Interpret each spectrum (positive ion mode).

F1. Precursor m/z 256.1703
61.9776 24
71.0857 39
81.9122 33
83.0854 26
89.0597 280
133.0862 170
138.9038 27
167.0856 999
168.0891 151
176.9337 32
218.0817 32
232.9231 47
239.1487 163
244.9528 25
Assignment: Unassigned. Retention time: 84 s.

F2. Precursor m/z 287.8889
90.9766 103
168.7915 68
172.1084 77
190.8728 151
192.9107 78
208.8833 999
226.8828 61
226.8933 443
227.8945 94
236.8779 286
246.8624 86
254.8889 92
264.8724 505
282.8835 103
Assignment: Reads as inorganic or metal-containing ion. Estimated probability 0.80. Retention time: 110 s.

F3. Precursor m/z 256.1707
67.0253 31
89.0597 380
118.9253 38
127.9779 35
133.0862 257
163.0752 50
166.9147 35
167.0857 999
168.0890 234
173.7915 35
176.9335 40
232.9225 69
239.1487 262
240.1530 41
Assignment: Unassigned. Retention time: 125 s.

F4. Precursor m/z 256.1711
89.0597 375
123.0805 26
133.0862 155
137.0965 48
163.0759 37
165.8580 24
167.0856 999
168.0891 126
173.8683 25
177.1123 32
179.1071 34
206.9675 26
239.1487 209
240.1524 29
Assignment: No annotation. Retention time: 172 s.

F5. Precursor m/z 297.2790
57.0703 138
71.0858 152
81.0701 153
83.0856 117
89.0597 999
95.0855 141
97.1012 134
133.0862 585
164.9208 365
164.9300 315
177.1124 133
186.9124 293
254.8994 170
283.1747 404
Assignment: Ion formula probably C19H37O2+. Some main peaks are unassigned, so the spectrum may be mixed. Retention time: 224 s.

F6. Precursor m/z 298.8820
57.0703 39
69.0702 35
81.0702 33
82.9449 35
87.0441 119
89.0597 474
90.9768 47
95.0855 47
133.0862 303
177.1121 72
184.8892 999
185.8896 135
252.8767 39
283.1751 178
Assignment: Reads as inorganic or metal-containing ion. Estimated probability 0.80. Retention time: 408 s.

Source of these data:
Mass spectrometer: Q Exactive
Study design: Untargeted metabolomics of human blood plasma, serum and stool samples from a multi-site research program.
Run type: blank
Study: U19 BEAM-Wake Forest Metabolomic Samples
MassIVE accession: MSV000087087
